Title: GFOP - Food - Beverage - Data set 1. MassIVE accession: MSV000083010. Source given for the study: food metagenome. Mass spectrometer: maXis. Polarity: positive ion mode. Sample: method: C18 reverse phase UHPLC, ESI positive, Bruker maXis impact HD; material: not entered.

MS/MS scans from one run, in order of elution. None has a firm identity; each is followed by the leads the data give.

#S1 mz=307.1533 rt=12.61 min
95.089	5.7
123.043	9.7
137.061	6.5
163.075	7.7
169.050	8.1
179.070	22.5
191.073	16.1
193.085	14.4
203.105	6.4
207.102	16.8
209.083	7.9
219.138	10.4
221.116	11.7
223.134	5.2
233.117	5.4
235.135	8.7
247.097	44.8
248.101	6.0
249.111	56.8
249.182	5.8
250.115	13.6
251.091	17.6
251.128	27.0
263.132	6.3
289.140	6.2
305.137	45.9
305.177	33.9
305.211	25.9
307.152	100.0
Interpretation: Best ion formula, uncertain: C15H24NaO5+. A better scan would help confirm this.
Annotated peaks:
- 307.152 C15H24NaO5+ precursor
- 251.091 C11H16NaO5+ (loss of C4H8)
- 249.111 C12H18NaO4+ (loss of C3H6O)
- 247.097 C12H16NaO4+ (loss of C3H8O)
- 221.116 C11H18NaO3+ (loss of C4H6O2)
- 203.105 C11H16NaO2+ (loss of C4H8O3)
- 193.085 C9H14NaO3+ (loss of C6H10O2)
- 179.070 C8H12NaO3+ (loss of C7H12O2)

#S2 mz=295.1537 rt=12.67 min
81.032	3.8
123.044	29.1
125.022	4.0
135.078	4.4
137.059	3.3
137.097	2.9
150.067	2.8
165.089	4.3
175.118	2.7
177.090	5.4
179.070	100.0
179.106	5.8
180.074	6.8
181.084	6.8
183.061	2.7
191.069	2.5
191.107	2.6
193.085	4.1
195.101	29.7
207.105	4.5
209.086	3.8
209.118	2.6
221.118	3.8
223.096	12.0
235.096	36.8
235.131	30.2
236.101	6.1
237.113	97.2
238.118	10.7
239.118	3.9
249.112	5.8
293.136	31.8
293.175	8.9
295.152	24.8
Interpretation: Best ion formula, uncertain: C14H24NaO5+.
Ranked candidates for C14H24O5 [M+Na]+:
- 1,2-bis[(4S)-2,2-dimethyl-1,3-dioxolan-4-yl]but-3-en-2-ol, C=CC(O)(CC1COC(C)(C)O1)C1COC(C)(C)O1 16%
- not listed 84%
Annotated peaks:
- 295.152 C14H24NaO5+ precursor
- 249.112 C12H18NaO4+ (loss of C2H6O)
- 235.131 C12H20NaO3+ (loss of C2H4O2)
- 235.096 C11H16NaO4+ (loss of C3H8O)
- 207.105 C12H15O3+ (loss of C2H9NaO2)
- 195.101 C9H16NaO3+ (loss of C5H8O2)
- 193.085 C9H14NaO3+ (loss of C5H10O2)
- 181.084 C8H14NaO3+ (loss of C6H10O2)
- 179.106 C9H16NaO2+ (loss of C5H8O3)
- 179.070 C8H12NaO3+ (loss of C6H12O2)
- 177.090 C9H14NaO2+ (loss of C5H10O3)
- 165.089 C8H14NaO2+ (loss of C6H10O3)
- 135.078 C7H12NaO+ (loss of C7H12O4)

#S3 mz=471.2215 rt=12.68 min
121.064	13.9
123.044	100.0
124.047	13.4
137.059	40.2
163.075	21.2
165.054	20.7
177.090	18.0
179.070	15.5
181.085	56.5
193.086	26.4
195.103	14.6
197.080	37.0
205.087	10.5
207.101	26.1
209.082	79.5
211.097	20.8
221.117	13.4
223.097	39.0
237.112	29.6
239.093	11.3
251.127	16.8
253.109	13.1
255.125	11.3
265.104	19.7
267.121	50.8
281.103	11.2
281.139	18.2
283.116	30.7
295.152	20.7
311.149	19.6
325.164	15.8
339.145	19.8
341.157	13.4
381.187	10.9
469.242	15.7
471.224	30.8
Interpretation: Best ion formula, uncertain: C21H36NaO10+. Another ion of the same compound would help confirm this.
Annotated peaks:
- 471.224 C21H36NaO10+ precursor
- 341.157 C15H26NaO7+ (loss of C6H10O3)
- 339.145 C15H24NaO7+ (loss of C6H12O3)
- 325.164 C15H26NaO6+ (loss of C6H10O4)
- 295.152 C14H24NaO5+ (loss of C7H12O5)
- 283.116 C12H20NaO6+ (loss of C9H16O4)
- 281.103 C12H18NaO6+ (loss of C9H18O4)
- 267.121 C12H20NaO5+
- 251.127 C12H20NaO4+
- 207.101 C10H16NaO3+
- 197.080 C8H14NaO4+
- 181.085 C8H14NaO3+
- 179.070 C8H12NaO3+
- 177.090 C9H14NaO2+
- 165.054 C7H10NaO3+
- 163.075 C8H12NaO2+
